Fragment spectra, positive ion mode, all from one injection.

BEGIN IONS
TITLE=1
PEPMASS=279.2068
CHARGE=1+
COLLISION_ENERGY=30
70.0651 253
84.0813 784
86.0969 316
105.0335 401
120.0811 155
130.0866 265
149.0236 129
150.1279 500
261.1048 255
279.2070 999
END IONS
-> Ranked ion formulas (unconfirmed): C16H27N2O2+, score 0.72. Top candidate: [M+H]+ of C16H26N2O2. Assuming C16H27N2O2+: fragment formulas: 150.1279 C10H16N+, 130.0866 C6H12NO2+, 120.0811 C8H10N+, 105.0335 C7H5O+, 86.0969 C5H12N+, 84.0813 C5H10N+, 70.0651 C4H8N+. RT 5.0 min.

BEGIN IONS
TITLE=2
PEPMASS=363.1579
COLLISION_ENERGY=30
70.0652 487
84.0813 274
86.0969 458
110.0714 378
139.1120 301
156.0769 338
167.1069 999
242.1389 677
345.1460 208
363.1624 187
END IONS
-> By mass alone: 167.1069 C10H15O2+, 156.0769 C6H10N3O2+, 139.1120 C9H15O+, 110.0714 C5H8N3+, 86.0969 C5H12N+, 84.0813 C5H10N+, 70.0652 C4H8N+. Commonly read as 110.0714 (histidine immonium), 86.0969 (leucine or isoleucine immonium), 84.0813 (lysine or pipecolate immonium), though other structures fit. The spectrum may be mixed. RT 5.2 min.

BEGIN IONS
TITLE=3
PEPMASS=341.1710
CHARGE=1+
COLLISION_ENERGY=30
70.0653 231 C4H8N+
72.0808 138 C4H10N+
84.0812 401 C5H10N+
86.0968 269 C5H12N+
130.0867 118 C6H12NO2+
147.0584 492
170.0815 128 C8H12NO3+
211.0574 251
259.1121 135
341.1728 999 precursor
END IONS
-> Ion formula probably C16H25N2O6+. Another ion of the same compound would help confirm this. RT 5.0 min.

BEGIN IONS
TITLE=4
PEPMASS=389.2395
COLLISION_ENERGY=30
70.0653 423 C4H8N+
72.0808 525 C4H10N+
84.0449 806 C4H6NO+
84.0813 546 C5H10N+
86.0969 999 C5H12N+
129.0660 649 C5H9N2O2+
132.1020 688 C6H14NO2+
219.1339 529 C9H19N2O4+
240.0982 967
371.1873 648
END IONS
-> Ion C17H33N4O6+, likely [M+H]+ of C17H32N4O6; structure open. This scan alone may not settle the call. RT 4.8 min.
Chance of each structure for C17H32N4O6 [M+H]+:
  CC(N)C(=O)NC(C(=O)NC(C(=O)NC(C(=O)O)C(C)C)C(C)O)C(C)C, p=6%
  CC(NC(=O)C(N)C(C)C)C(=O)NC(C(=O)NC(C(=O)O)C(C)C)C(C)O (in silico), p=6%
  CC(N)C(=O)NC(C(=O)NC(C(=O)NC(C(=O)O)C(C)O)C(C)C)C(C)C, p=3%
  none of these, p=85%

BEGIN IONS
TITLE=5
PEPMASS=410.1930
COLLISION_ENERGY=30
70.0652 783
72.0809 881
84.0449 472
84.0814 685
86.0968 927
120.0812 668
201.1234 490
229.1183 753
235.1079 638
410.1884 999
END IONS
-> Ranked ion formulas (unconfirmed): C19H28N3O7+, score 0.45. By mass alone: 120.0812 C8H10N+, 86.0968 C5H12N+, 84.0814 C5H10N+, 84.0449 C4H6NO+, 72.0809 C4H10N+, 70.0652 C4H8N+. Commonly read as 120.0812 (phenylalanine immonium), 86.0968 (leucine or isoleucine immonium), 84.0814 (lysine or pipecolate immonium), though other structures fit. RT 5.1 min.

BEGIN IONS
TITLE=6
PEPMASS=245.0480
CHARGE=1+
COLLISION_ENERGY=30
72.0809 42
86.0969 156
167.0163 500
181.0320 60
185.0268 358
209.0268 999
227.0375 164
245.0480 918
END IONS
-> Mass differences fit H2O to 227.0375, 2 H2O to 209.0268, C2H4O2 to 185.0268. RT 5.0 min.

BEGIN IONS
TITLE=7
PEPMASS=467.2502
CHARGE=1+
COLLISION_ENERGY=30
70.0652 133 C4H8N+
72.0807 68 C4H10N+
84.0814 205 C5H10N+
86.0967 78 C5H12N+
110.0714 53 C5H8N3+
128.0707 40 C6H10NO2+
130.0865 68 C6H12NO2+
278.1518 126 C16H22O4+•
335.1725 43 C16H23N4O4+
467.2532 999 precursor
END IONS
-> Ion C22H35N4O7+, likely [M+H]+ of C22H34N4O7; structure open. This scan alone may not settle the call. RT 4.7 min.

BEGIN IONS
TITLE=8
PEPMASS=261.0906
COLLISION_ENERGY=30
84.0449 334 C4H6NO+
86.0969 999 C5H12N+
130.0500 153 C5H8NO3+
132.1020 834 C6H14NO2+
170.1178 41 C9H16NO2+ loss of CHNO2S
198.1126 197 C10H16NO3+ loss of HNOS
244.1180 193
END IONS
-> Ion formula probably C10H17N2O4S+. The spectrum may be mixed. RT 4.8 min.

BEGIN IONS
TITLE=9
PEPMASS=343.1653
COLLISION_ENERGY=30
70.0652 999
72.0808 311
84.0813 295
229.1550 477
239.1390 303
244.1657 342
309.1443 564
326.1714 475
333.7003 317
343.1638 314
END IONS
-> By mass alone: 84.0813 C5H10N+, 72.0808 C4H10N+, 70.0652 C4H8N+. Commonly read as 84.0813 (lysine or pipecolate immonium), 70.0652 (proline immonium), though other structures fit. The spectrum may be mixed. RT 4.9 min.

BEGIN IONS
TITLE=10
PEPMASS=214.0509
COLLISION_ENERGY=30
72.0809 400 C4H10N+
84.0813 380 C5H10N+
99.0443 415 C5H7O2+
116.0709 361 C5H10NO2+ loss of C2H3NaOS
122.0598 454 C7H8NO+ loss of H5NaO2S
140.0706 969 C7H10NO2+ loss of H3NaOS
168.1018 513
182.0811 503
196.0981 999
214.0507 870 precursor
END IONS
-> Ion formula C7H13NNaO3S+; adduct and structure open. Another ion of the same compound would help confirm this. RT 5.0 min.

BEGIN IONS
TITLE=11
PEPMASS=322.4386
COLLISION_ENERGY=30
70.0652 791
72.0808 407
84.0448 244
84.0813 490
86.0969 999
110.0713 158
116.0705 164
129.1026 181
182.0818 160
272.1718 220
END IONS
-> By mass alone: 116.0705 C5H10NO2+, 110.0713 C5H8N3+, 86.0969 C5H12N+, 84.0813 C5H10N+, 84.0448 C4H6NO+, 72.0808 C4H10N+, 70.0652 C4H8N+. Commonly read as 110.0713 (histidine immonium), 86.0969 (leucine or isoleucine immonium), 84.0813 (lysine or pipecolate immonium), though other structures fit. The spectrum may be mixed. RT 4.7 min.

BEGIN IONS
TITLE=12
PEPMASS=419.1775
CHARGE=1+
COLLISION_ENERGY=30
70.0653 186 C4H8N+
72.0808 999 C4H10N+
86.0969 382 C5H12N+
151.0390 163 C8H7O3+
173.1284 253 C8H17N2O2+
201.0876 197 C8H13N2O4+
201.1228 214 C9H17N2O3+
217.1545 163 C10H21N2O3+
247.1288 169 C10H19N2O5+
302.1347 229 C12H20N3O6+
END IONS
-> Ion C16H27N4O9+, likely [M+H]+ of C16H26N4O9; structure open. The spectrum may be mixed. RT 4.9 min.

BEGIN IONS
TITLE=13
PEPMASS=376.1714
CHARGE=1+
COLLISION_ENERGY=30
70.0288 396 C3H4NO+
86.0970 636 C5H12N+
102.0551 476 C4H8NO2+
107.0493 252 C7H7O+
116.0706 236 C5H10NO2+
205.0975 311 C11H13N2O2+
217.0822 697 C8H13N2O5+
233.0923 622 C12H13N2O3+
245.0770 999 C9H13N2O6+
261.0872 527 C13H13N2O4+
END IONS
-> [M+H]+ of C15H25N3O8; a weak lead is Asp-Glu-Leu, CC(C)CC(NC(=O)C(CCC(=O)O)NC(=O)C(N)CC(=O)O)C(=O)O or something close to it. RT 5.1 min.
Chance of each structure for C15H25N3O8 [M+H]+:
  Asp-Glu-Ile, CCC(C)C(NC(=O)C(CCC(=O)O)NC(=O)C(N)CC(=O)O)C(=O)O, p=9%
  Asp-Glu-Leu, CC(C)CC(NC(=O)C(CCC(=O)O)NC(=O)C(N)CC(=O)O)C(=O)O, p=8%
  none of these, p=83%

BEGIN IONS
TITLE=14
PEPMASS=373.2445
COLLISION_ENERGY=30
70.0652 208 C4H8N+
84.0450 109 C4H6NO+
84.0813 224 C5H10N+
86.0969 843 C5H12N+
116.0705 91 C5H10NO2+
130.0501 336 C5H8NO3+
147.0766 999 C5H11N2O3+
199.1809 245 C11H23N2O+
227.1750 124 C12H23N2O2+
260.1609 170 C11H22N3O4+
END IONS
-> [M+H]+ of C17H32N4O5; a weak lead is Ile-Ile-Gln, CCC(C)C(N)C(=O)NC(C(=O)NC(CCC(N)=O)C(=O)O)C(C)CC or something close to it. RT 4.7 min.
Chance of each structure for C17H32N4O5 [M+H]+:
  Ile-Ile-Gln, CCC(C)C(N)C(=O)NC(C(=O)NC(CCC(N)=O)C(=O)O)C(C)CC, p=12%
  Ile-Leu-Gln, CCC(C)C(N)C(=O)NC(CC(C)C)C(=O)NC(CCC(N)=O)C(=O)O, p=4%
  Leu-Leu-Gln, CC(C)CC(N)C(=O)NC(CC(C)C)C(=O)NC(CCC(N)=O)C(=O)O, p=3%
  none of these, p=81%

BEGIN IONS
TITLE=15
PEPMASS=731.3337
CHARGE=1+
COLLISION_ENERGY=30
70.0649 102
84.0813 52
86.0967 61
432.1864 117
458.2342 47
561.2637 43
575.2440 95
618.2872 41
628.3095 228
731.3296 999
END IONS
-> By mass alone: 86.0967 C5H12N+, 84.0813 C5H10N+, 70.0649 C4H8N+. Commonly read as 86.0967 (leucine or isoleucine immonium), 84.0813 (lysine or pipecolate immonium), 70.0649 (proline immonium), though other structures fit. RT 5.1 min.

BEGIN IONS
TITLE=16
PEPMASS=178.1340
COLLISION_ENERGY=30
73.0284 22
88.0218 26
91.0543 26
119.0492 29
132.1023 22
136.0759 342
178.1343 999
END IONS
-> Ion formula probably C10H16N3+. This spectrum alone may not be enough to confirm it. RT 4.8 min.

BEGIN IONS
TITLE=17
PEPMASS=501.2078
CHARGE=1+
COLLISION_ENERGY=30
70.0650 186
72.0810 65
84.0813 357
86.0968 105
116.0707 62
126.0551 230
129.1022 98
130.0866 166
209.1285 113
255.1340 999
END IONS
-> Ranked ion formulas (unconfirmed): C22H33N2O11+, score 0.77. Assuming C22H33N2O11+: fragments: 255.1340 C12H19N2O4+, 209.1285 C11H17N2O2+, 130.0866 C6H12NO2+, 129.1022 C6H13N2O+, 126.0551 C6H8NO2+, 116.0707 C5H10NO2+, 86.0968 C5H12N+, 84.0813 C5H10N+, 72.0810 C4H10N+, 70.0650 C4H8N+. RT 4.9 min.

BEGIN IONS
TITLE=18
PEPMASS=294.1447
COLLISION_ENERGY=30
72.0809 76 C4H10N+
83.0609 301 C4H7N2+
84.0448 245 C4H6NO+
101.0712 78 C4H9N2O+
120.0808 403 C8H10N+
166.0864 387 C9H12NO2+
231.1129 282 C13H15N2O2+ loss of CH5NO2
276.1343 999 C14H18N3O3+ loss of H2O
277.1184 620 C14H17N2O4+ loss of NH3
294.1440 91 precursor
END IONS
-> [M+H]+ of C14H19N3O4; a weak lead is Gln-Phe, NC(=O)CCC(N)C(=O)NC(Cc1ccccc1)C(=O)O or something close to it. RT 4.6 min.
Chance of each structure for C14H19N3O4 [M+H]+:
  Gln-Phe, NC(=O)CCC(N)C(=O)NC(Cc1ccccc1)C(=O)O, p=69%
  none of these, p=31%

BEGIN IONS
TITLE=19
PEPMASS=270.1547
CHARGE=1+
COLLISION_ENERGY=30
70.0652 416 C4H8N+
84.0813 876 C5H10N+
86.0969 441 C5H12N+
89.0602 353 C4H9O2+
103.0391 733 C4H7O3+
133.0860 310 C6H13O3+
136.0760 263 C8H10NO+
207.1223 549 C9H19O5+ loss of CH5NO2
235.1183 414 C10H19O6+ loss of H2O + NH3
253.1272 999
END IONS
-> Ion formula probably C10H24NO7+. RT 4.7 min.

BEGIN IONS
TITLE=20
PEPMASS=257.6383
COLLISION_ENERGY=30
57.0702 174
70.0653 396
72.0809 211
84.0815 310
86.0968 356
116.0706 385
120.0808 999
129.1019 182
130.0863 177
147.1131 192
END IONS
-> By mass alone: 57.0702 C4H9+. RT 5.1 min.

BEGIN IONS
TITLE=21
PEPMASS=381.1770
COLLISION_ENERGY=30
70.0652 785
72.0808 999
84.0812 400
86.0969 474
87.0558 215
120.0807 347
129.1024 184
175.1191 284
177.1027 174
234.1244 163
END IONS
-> By mass alone: 129.1024 C6H13N2O+, 120.0807 C8H10N+, 87.0558 C3H7N2O+, 86.0969 C5H12N+, 84.0812 C5H10N+, 72.0808 C4H10N+, 70.0652 C4H8N+. Commonly read as 120.0807 (phenylalanine immonium), 86.0969 (leucine or isoleucine immonium), 84.0812 (lysine or pipecolate immonium), though other structures fit. The spectrum may be mixed. RT 5.2 min.

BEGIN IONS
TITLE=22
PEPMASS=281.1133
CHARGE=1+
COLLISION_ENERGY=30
70.0288 330 C3H4NO+
74.0237 116 C2H4NO2+
120.0808 999 C8H10N+
166.0864 520 C9H12NO2+
189.1022 47 C11H13N2O+ loss of C2H4O4
235.1078 704 C12H15N2O3+ loss of CH2O2
281.1133 506 precursor
END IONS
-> [M+H]+ of C13H16N2O5; best candidate, uncertain: beta-aspartyl-phenylalanine, NC(CC(=O)NC(Cc1ccccc1)C(=O)O)C(=O)O. RT 5.0 min.
Chance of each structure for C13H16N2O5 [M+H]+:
  beta-aspartyl-phenylalanine, NC(CC(=O)NC(Cc1ccccc1)C(=O)O)C(=O)O, p=62%
  Asp-Phe, NC(CC(=O)O)C(=O)NC(Cc1ccccc1)C(=O)O, p=5%
  none of these, p=33%

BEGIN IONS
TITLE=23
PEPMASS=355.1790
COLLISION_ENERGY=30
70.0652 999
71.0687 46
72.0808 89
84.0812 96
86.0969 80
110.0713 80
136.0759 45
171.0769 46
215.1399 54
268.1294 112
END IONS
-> By mass alone: 110.0713 C5H8N3+, 86.0969 C5H12N+, 84.0812 C5H10N+, 72.0808 C4H10N+, 70.0652 C4H8N+. Commonly read as 70.0652 (proline immonium), though other structures fit. RT 5.1 min.

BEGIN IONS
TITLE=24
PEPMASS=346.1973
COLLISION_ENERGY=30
70.0652 249 C4H8N+
72.0808 999 C4H10N+
84.0813 353 C5H10N+
86.0970 424 C5H12N+
118.0862 953 C5H12NO2+
120.0806 257 C8H10N+
183.1129 600 C9H15N2O2+
201.1236 725 C9H17N2O3+
211.1076 243 C10H15N2O3+
229.1189 392 C10H17N2O4+
END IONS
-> [M+H]+ of C15H27N3O6; a weak lead is Glu-Val-Val, CC(C)C(NC(=O)C(NC(=O)C(N)CCC(=O)O)C(C)C)C(=O)O or something close to it. RT 4.7 min.
Chance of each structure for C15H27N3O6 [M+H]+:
  Glu-Val-Val, CC(C)C(NC(=O)C(NC(=O)C(N)CCC(=O)O)C(C)C)C(=O)O, p=57%
  none of these, p=43%

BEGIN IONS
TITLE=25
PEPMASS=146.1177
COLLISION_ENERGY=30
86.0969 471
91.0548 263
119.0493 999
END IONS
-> Ion formula C7H16NO2+; adduct and structure open. RT 4.8 min.

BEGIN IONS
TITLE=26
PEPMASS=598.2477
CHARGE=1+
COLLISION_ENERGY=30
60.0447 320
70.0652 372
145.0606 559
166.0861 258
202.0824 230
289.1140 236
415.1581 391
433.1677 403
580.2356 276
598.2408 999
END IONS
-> Ranked ion formulas (unconfirmed): C24H36N7O11+, score 0.09. By mass alone: 145.0606 C5H9N2O3+, 70.0652 C4H8N+, 60.0447 C2H6NO+. Commonly read as 70.0652 (proline immonium), though other structures fit. RT 4.9 min.

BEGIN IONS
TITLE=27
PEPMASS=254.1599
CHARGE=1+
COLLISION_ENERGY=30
56.0497 501 C3H6N+
70.0651 696 C4H8N+
72.0810 471 C4H10N+
84.0812 999 C5H10N+
86.0970 719 C5H12N+
103.0391 526 C4H7O3+
104.0532 426
129.1021 420
187.0967 482 C9H15O4+ loss of CH9NO2
219.1241 657
END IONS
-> Ion formula probably C10H24NO6+. RT 4.9 min.

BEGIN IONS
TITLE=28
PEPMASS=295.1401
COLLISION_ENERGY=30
84.0449 352 C4H6NO+
86.0969 137 C5H12N+
102.0550 112 C4H8NO2+
120.0808 713 C8H10N+
166.0864 695 C9H12NO2+
231.1130 519
259.1074 75
260.1031 295 C13H14N3O3+ loss of H2O + NH3
277.1183 999
278.1136 348 C13H16N3O4+ loss of NH3
END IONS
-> Ion formula probably C13H19N4O4+. Another ion of the same compound would help confirm this. The spectrum may be mixed. RT 5.1 min.

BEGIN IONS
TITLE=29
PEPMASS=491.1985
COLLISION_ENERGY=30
70.0652 163 C4H8N+
84.0813 193 C5H10N+
86.0970 999 C5H12N+
148.0606 92 C5H10NO4+
185.0556 137 C7H9N2O4+
231.0618 278 C8H11N2O6+
261.1446 260 C11H21N2O5+
316.1501 197 C13H22N3O6+
344.1464 262 C14H22N3O7+
491.1943 243 precursor
END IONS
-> Ion C19H31N4O11+, likely [M+H]+ of C19H30N4O11; structure open. RT 4.8 min.
Chance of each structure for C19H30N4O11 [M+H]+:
  CC(C)CC(NC(=O)C(CC(=O)O)NC(=O)C(N)CC(=O)O)C(=O)NC(CCC(=O)O)C(=O)O (in silico), p=7%
  Asp-Leu-Glu-Asp, CC(C)CC(NC(=O)C(N)CC(=O)O)C(=O)NC(CCC(=O)O)C(=O)NC(CC(=O)O)C(=O)O, p=3%
  none of these, p=90%

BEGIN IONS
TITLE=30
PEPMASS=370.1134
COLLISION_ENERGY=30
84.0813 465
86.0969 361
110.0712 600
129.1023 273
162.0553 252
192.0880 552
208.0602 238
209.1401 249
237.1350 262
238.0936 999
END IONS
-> Ion formula C16H20NO9+; adduct and structure open. This scan alone may not settle the call. The spectrum may be mixed. RT 5.1 min.

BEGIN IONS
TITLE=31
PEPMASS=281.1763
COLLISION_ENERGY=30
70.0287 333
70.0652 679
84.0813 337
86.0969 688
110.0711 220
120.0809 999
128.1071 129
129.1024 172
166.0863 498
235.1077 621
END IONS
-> Ranked ion formulas (unconfirmed): C17H21N4+, score 0.18. By mass alone: 120.0809 C8H10N+, 110.0711 C5H8N3+, 86.0969 C5H12N+, 84.0813 C5H10N+, 70.0652 C4H8N+, 70.0287 C3H4NO+. Commonly read as 120.0809 (phenylalanine immonium), 110.0711 (histidine immonium), 86.0969 (leucine or isoleucine immonium), though other structures fit. The spectrum may be mixed. RT 5.1 min.

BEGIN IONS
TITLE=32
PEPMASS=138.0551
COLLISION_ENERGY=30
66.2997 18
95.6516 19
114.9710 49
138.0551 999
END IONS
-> Ion formula C7H8NO2+; adduct and structure open. This scan alone may not settle the call. RT 4.9 min.

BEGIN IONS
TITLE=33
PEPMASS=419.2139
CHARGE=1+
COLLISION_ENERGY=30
70.0653 143 C4H8N+
72.0808 999 C4H10N+
84.0814 83 C5H10N+
86.0970 179 C5H12N+
157.0605 81 C6H9N2O3+
173.1293 64 C8H17N2O2+
175.0711 73 C6H11N2O4+
203.0663 163 C7H11N2O5+
217.1552 181 C10H21N2O3+
302.1349 267 C12H20N3O6+
END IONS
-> Ion C17H31N4O8+, likely [M+H]+ of C17H30N4O8; structure open. RT 4.9 min.

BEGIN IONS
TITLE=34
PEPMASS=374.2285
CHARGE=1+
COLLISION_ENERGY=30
70.0652 227 C4H8N+
72.0808 144 C4H10N+
84.0449 119 C4H6NO+
84.0812 299 C5H10N+
86.0969 999 C5H12N+
116.0706 127 C5H10NO2+
129.1025 111 C6H13N2O+
147.0444 511 C9H7O2+
199.1802 374 C11H23N2O+
227.1752 295 C12H23N2O2+
END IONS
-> [M+H]+ of C17H31N3O6; a weak lead is Ile-Ile-Glu, CCC(C)C(N)C(=O)NC(C(=O)NC(CCC(=O)O)C(=O)O)C(C)CC or something close to it. The spectrum may be mixed. RT 5.0 min.
Chance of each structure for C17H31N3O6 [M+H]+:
  Ile-Ile-Glu, CCC(C)C(N)C(=O)NC(C(=O)NC(CCC(=O)O)C(=O)O)C(C)CC, p=16%
  Leu-Leu-Glu, CC(C)CC(N)C(=O)NC(CC(C)C)C(=O)NC(CCC(=O)O)C(=O)O, p=10%
  Ile-Leu-Glu, CCC(C)C(N)C(=O)NC(CC(C)C)C(=O)NC(CCC(=O)O)C(=O)O, p=7%
  Leu-Ile-Glu, CCC(C)C(NC(=O)C(N)CC(C)C)C(=O)NC(CCC(=O)O)C(=O)O, p=5%
  none of these, p=62%

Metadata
MS platform: Thermo Q Exactive Orbitrap
Run type: pooled QC
Sample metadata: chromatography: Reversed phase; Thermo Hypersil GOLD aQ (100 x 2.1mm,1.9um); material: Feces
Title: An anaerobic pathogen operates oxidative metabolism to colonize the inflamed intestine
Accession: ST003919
